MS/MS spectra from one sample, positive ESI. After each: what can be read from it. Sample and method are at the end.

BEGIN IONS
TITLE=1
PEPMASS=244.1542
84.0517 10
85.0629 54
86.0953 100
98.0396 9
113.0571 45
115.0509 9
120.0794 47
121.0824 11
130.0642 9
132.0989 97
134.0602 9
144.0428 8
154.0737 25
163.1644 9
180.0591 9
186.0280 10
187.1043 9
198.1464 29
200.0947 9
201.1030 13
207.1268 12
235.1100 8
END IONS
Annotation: Ion formula probably C12H22NO4+. Much of the strong signal is not assigned to this ion. Retention 3.4 min.

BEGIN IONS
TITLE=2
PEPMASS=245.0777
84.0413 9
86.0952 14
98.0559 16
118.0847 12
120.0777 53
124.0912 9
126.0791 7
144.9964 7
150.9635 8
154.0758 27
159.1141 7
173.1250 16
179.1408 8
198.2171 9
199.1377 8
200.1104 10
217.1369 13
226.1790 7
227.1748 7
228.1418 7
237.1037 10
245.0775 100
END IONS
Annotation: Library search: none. No formula scored well. Small ions: 118.0847 C5H12NO2+, 86.0952 C5H12N+. Retention 3.6 min.

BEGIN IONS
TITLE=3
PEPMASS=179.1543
91.0523 1
97.0749 2 C5H9N2+ loss of C6H10
98.9687 1
105.0693 1
114.9684 1
121.0745 4 C7H9N2+ loss of C4H10
122.0832 18
123.0540 1
123.0899 28 C7H11N2+ loss of C4H8
124.0916 2
135.0908 3 C8H11N2+ loss of C3H8
136.0951 2
137.1096 1
145.0145 1
149.0221 2
150.0116 2
153.1402 1
154.9428 1
166.0642 1
177.0557 1
177.1344 1
179.1533 100 C11H19N2+ (precursor)
END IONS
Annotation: Likely formula C11H18N2 ([M+H]+, ion C11H19N2+). A better scan would help confirm this. Retention 3.7 min.
Structure candidates for C11H18N2 [M+H]+, most likely first: Cc1cnc(C)c(CCC(C)C)n1: 13%; 2,5-Dimethyl-3-(2-methylbutyl)pyrazine, CCC(C)Cc1nc(C)cnc1C: 5%; 3,5-dimethyl-2-(3-methylbutyl)pyrazine, Cc1cnc(CCC(C)C)c(C)n1: 4%; 2,3-dimethyl-5-(2-methylbutyl)pyrazine, CCC(C)Cc1cnc(C)c(C)n1: 4%; 5-Isopentyl-2,3-dimethylpyrazine, Cc1ncc(CCC(C)C)nc1C: 3%; something else: 71%

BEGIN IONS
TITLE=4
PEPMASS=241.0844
84.0812 3
151.0546 6 C12H7+ loss of C3H6O3
151.0784 3
152.0630 29
153.0685 21 C12H9+ loss of C3H4O3
155.0647 6
157.1005 2
167.0698 2
169.0679 3
179.0582 4
189.0177 2
197.0257 2
205.1698 3
207.1214 3
207.1465 2
209.0068 4
209.0597 100 C14H9O2+ loss of CH4O
210.0591 14
211.0638 2
219.0939 3
END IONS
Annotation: Likely formula C15H12O3 ([M+H]+, ion C15H13O3+). A better scan would help confirm this. Retention 3.7 min.
Structure candidates for C15H12O3 [M+H]+, most likely first: Methyl 2-benzoylbenzoate, COC(=O)c1ccccc1C(=O)c1ccccc1: 31%; methyl 2H-benzo[f]isochromene-7-carboxylate, COC(=O)c1cccc2c3c(ccc12)=COCC=3: 7%; something else: 62%

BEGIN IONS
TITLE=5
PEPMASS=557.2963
120.0781 3
122.0959 2
126.0536 5 C6H8NO2+
170.1098 3
185.1039 2
195.1104 4
198.1137 3
244.1364 3
263.1377 31 C14H19N2O3+
264.1423 3
295.1643 49 C15H23N2O4+
296.1701 9
297.1596 2
360.1925 100
361.1980 21
362.1990 4
392.2026 3
499.7054 2
END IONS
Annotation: Likely formula C29H40N4O7 ([M+H]+, ion C29H41N4O7+). Retention 3.4 min.

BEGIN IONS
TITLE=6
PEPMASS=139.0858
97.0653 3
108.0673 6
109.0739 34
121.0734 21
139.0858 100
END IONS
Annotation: Ion formula probably C7H11N2O+. Retention 3.3 min.

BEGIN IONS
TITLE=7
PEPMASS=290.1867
86.0957 8 C5H12N+
110.0714 11 C5H8N3+ loss of C11H16O2
116.0681 9
120.0802 3 C8H10N+ loss of C8H14N2O2
136.0854 4 C7H10N3+ loss of C9H14O2
148.0539 4
148.0838 3
152.0713 4 C8H10NO2+ loss of C8H14N2
168.0560 7
176.0812 6 C9H10N3O+ loss of C7H14O
177.0863 3
204.0761 7 C10H10N3O2+ loss of C6H14
205.0567 3
205.0843 6
206.0899 3
220.1483 4
223.1561 7
247.1235 7
248.1365 42 C13H18N3O2+ loss of C3H6
249.1476 3
251.1493 8
290.1856 100 C16H24N3O2+ (precursor)
END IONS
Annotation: Ion formula probably C16H24N3O2+. A better scan would help confirm this. Retention 3.3 min.

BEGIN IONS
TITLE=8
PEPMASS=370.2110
86.0961 13 C5H12N+
116.0696 3
118.0413 3
132.0558 9 C7H6N3+
160.0511 17 C8H6N3O+
178.0615 55 C8H8N3O2+ loss of C13H20O
179.0635 8
183.1490 16 C10H19N2O+ loss of C11H9NO2
188.0462 9
206.0573 39 C9H8N3O3+ loss of C12H20
207.0565 5
211.1436 6 C11H19N2O2+ loss of C10H9NO
217.0688 5
219.0969 3
229.1543 66 C11H21N2O3+ loss of C10H7N
230.1546 12 C15H20NO+ loss of C6H8N2O2
255.1277 8
273.1334 100
274.1386 14
275.1336 4
301.1299 67
302.1329 16
END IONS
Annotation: Ion formula probably C21H28N3O3+. Another ion of the same compound would help confirm this. Retention 3.4 min.

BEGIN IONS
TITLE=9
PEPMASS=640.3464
116.0687 9
154.1232 28 C9H16NO+
174.0665 11 C9H8N3O+
182.1179 11 C10H16NO2+
183.1483 22 C10H19N2O+
192.0764 40 C9H10N3O2+
211.1448 46 C11H19N2O2+
212.1454 6
220.0715 35 C10H10N3O3+
229.1547 8 C11H21N2O3+
263.1372 25 C14H19N2O3+
281.1856 6 C15H25N2O3+
287.1501 75
288.1515 11
315.1444 34
326.2078 59
327.2082 5
360.1909 100
361.1951 16
412.1967 40
413.1985 12
525.2798 9
END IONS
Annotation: Likely formula C32H45N7O7 ([M+H]+, ion C32H46N7O7+). Class: Carboxylic acids and derivatives. Retention 3.3 min.

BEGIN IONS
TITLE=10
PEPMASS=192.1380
91.0524 3 C7H7+ loss of C5H11NO
99.0837 3
100.0834 7
103.0545 4 C8H7+ loss of C4H11NO
115.1143 3
119.0481 56 C8H7O+ loss of C4H11N
120.0483 2
122.0969 3 C8H12N+ loss of C4H6O
135.0409 6
135.0969 3
156.0630 3
167.9530 2
181.0686 4
185.0588 3
192.1383 100 C12H18NO+ (precursor)
END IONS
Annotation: Composition C12H18NO+; not identified further. Class: Benzene and substituted derivatives. A better scan would help confirm this. Retention 3.3 min.

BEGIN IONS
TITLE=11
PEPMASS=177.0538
98.9759 3
121.0289 18 C7H5O2+ loss of C3H4O
122.0745 4
123.0889 11
131.0009 4
135.0839 6
141.9644 2
144.0887 4
145.0638 5
149.0230 100 C8H5O3+ loss of C2H4
150.0227 15
152.1039 2
153.0479 3
156.0404 3
162.1123 4
167.0221 3
167.0359 5
169.0324 4
172.9886 2
177.0568 5
END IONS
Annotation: Tentatively Monoethyl phthalate, CCOC(=O)c1ccccc1C(=O)O (C10H10O4, [M+H-H2O]+). Retention 3.7 min.
Structure candidates for C10H10O4 [M+H-H2O]+, most likely first: Monoethyl phthalate, CCOC(=O)c1ccccc1C(=O)O: 50%; something else: 50%

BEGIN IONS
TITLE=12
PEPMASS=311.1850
101.0320 6
115.0550 6 C9H7+ loss of C8H20O5
126.0517 7
135.0424 10 C8H7O2+ loss of C9H20O3
153.0518 19
167.0674 6
181.0515 16
181.1337 7
191.1053 7 C12H15O2+ loss of C5H12O3
192.1085 10
194.2016 6
209.1142 64
229.1165 7
237.1125 100 C13H17O4+ loss of C4H10O
238.1153 29
251.1217 13
255.1219 35 C13H19O5+ loss of C4H8
273.0302 6
281.1169 8
287.0361 7
293.1526 7
295.1410 9
END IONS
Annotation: Likely formula C17H26O5 ([M+H]+, ion C17H27O5+). A better scan would help confirm this. Retention 3.7 min.

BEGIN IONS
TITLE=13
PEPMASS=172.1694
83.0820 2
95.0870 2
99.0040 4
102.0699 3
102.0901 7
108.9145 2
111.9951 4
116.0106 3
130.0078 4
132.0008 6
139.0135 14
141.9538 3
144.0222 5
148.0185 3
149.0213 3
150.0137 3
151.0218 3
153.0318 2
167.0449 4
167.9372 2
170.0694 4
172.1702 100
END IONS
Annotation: Ion formula probably C10H22NO+. Retention 3.7 min.

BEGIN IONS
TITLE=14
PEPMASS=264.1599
84.0818 4
95.0853 7 C7H11+ loss of C8H11NO3
99.0779 12
107.0614 6
113.0940 4
115.0678 5
120.0804 100 C8H10N+ loss of C7H12O3
121.0828 8
138.0888 4
157.0654 4
158.1320 3
163.0651 5
165.9947 4
166.0863 69 C9H12NO2+ loss of C6H10O
177.1018 8
215.0563 4
215.1048 5 C14H15O2+ loss of CH7NO
218.1544 5 C14H20NO+ loss of CH2O2
220.0914 5
221.1085 5
222.1210 4
249.0627 7
END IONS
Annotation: [M+H]+ of C15H21NO3; a weak lead is Phe-C6:0, CCCCCC(=O)NC(Cc1ccccc1)C(=O)O or something close to it. A better scan would help confirm this. Retention 3.3 min.
Structure candidates for C15H21NO3 [M+H]+, most likely first: Phe-C6:0, CCCCCC(=O)NC(Cc1ccccc1)C(=O)O: 38%; 2-(4-methylpentanoylamino)-3-phenylpropanoic acid, CC(C)CCC(=O)NC(Cc1ccccc1)C(=O)O: 16%; something else: 46%

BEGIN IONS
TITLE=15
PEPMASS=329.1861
86.0994 8
94.0295 10 C5H4NO+
116.0653 5
148.0760 92 C9H10NO+ loss of C10H15NO2
149.0758 18
174.0575 5
184.1409 5
194.0826 5
208.0964 66 C11H14NO3+ loss of C8H11N
209.0975 12
210.1670 5
213.1447 4
227.1212 5
227.1811 5 C17H23+ loss of C2H2N2O3
245.0914 4 C13H13N2O3+ loss of C6H12
250.9984 5
284.0437 4
285.1046 7
289.1476 6
293.1319 5
294.1152 5
329.1855 100 C19H25N2O3+ (precursor)
END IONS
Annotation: Likely formula C19H24N2O3 ([M+H]+, ion C19H25N2O3+). A better scan would help confirm this. Retention 3.6 min.

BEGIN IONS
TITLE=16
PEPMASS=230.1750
84.0838 10
85.0635 5 C5H9O+ loss of C7H15NO2
86.0972 100 C5H12N+ loss of C7H12O3
87.0979 6
95.0775 4
99.0793 17 C6H11O+ loss of C6H13NO2
105.0728 6
106.9692 4
120.0952 7
132.1004 83 C6H14NO2+ loss of C6H10O
133.1086 11
169.0744 6
170.0529 5
181.0915 19
182.0906 5
183.1502 7
184.1215 6
184.1741 4
185.1141 5
212.1627 5 C12H22NO2+ loss of H2O
END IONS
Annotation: Likely formula C12H23NO3 ([M+H]+, ion C12H24NO3+). Class: Carboxylic acids and derivatives. A better scan would help confirm this. Retention 3.2 min.

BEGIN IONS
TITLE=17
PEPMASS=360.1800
103.0368 40
155.0733 22
156.0799 20 C11H10N+
167.0732 16
168.0808 43 C12H10N+ loss of C8H16O5
170.0973 17 C12H12N+ loss of C8H14O5
181.0876 19
182.0947 26 C13H12N+ loss of C7H14O5
185.0834 22
214.0839 18 C13H12NO2+ loss of C7H14O3
254.1510 23
258.1490 30 C16H20NO2+ loss of C4H6O3
270.1498 79 C17H20NO2+ loss of C3H6O3
271.1507 12
282.1476 58 C18H20NO2+ loss of C2H6O3
296.1644 19 C19H22NO2+ loss of CH2O2 + H2O
300.1588 100 C18H22NO3+ loss of C2H4O2
301.1631 14
314.1758 35 C19H24NO3+ loss of CH2O2
324.1610 17 C20H22NO3+ loss of 2 H2O
358.1743 20
360.1796 100
END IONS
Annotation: Ion formula probably C20H26NO5+. A better scan would help confirm this. Retention 3.2 min.

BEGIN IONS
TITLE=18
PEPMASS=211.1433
83.0536 2
84.9599 2
86.0962 24 C5H12N+ loss of C6H7NO2
95.0838 2 C7H11+ loss of C4H8N2O2
98.0400 2
98.0566 5
102.9951 2
110.0580 2
114.0909 5 C6H12NO+ loss of C5H7NO
122.0824 2
125.0712 2 C6H9N2O+ loss of C5H10O
127.0735 3 C7H11O2+ loss of C4H8N2
138.1270 5 C9H16N+ loss of C2H3NO2
154.0737 4
155.1637 2
165.0880 2
180.1082 5
183.1480 9 C10H19N2O+ loss of CO
185.0679 2
194.1275 3
195.1314 2
211.1442 100 C11H19N2O2+ (precursor)
END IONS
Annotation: Ion formula probably C11H19N2O2+. Class: Carboxylic acids and derivatives. Retention 3.7 min.
Structure candidates for C11H18N2O2 [M+H]+, most likely first: Cyclo(proline-leucine), CC(C)CC1NC(=O)C2CCCN2C1=O: 34%; something else: 66%

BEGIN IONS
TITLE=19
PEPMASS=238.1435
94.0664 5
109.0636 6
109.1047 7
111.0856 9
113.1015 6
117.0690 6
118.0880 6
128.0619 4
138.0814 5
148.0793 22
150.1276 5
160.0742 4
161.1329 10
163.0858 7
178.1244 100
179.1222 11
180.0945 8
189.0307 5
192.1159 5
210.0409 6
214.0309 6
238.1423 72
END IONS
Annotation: Composition C13H20NO3+; not identified further. A better scan would help confirm this. Much of the strong signal is not assigned to this ion. Retention 3.4 min.

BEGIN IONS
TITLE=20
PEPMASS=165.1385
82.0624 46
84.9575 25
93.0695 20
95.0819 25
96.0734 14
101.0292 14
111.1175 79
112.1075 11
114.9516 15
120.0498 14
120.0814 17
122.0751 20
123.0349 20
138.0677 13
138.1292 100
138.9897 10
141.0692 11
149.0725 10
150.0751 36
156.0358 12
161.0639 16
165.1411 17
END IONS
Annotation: Composition C10H17N2+; not identified further. A better scan would help confirm this. Much of the strong signal is not assigned to this ion. Retention 3.3 min.

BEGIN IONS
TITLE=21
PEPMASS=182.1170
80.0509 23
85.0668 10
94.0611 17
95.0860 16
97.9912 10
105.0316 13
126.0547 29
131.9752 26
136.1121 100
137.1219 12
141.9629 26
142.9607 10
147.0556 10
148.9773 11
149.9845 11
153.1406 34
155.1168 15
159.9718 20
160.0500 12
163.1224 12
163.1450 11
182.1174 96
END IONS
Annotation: Likely formula C10H15NO2 ([M+H]+, ion C10H16NO2+). Retention 3.4 min.

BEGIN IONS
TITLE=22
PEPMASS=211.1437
83.0838 2 C6H11+ loss of C5H8N2O2
86.0961 31 C5H12N+ loss of C6H7NO2
98.0574 8
110.0715 3
113.0718 2 C5H9N2O+ loss of C6H10O
114.0871 2
119.0859 2 C9H11+ loss of C2H8N2O2
122.0781 2
125.9882 2
129.0721 2
138.1266 4 C9H16N+ loss of C2H3NO2
140.1429 2 C9H18N+ loss of C2HNO2
154.0714 3
160.0446 2
166.1160 2
169.0668 2
171.1106 2 C8H15N2O2+ loss of C3H4
182.1174 3 C10H16NO2+ loss of CH3N
183.1453 3
185.1590 2
205.0487 2
211.1434 100 C11H19N2O2+ (precursor)
END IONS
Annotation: Ion formula probably C11H19N2O2+. Class: Carboxylic acids and derivatives. Retention 3.2 min.

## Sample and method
Organism: Escherichia coli
MS platform: maXis 4G
Medium: tryptic soy broth
Material: culture supernatant
Extract: solid-phase extraction, methanol eluate
Dataset: AMG Bloom Attack
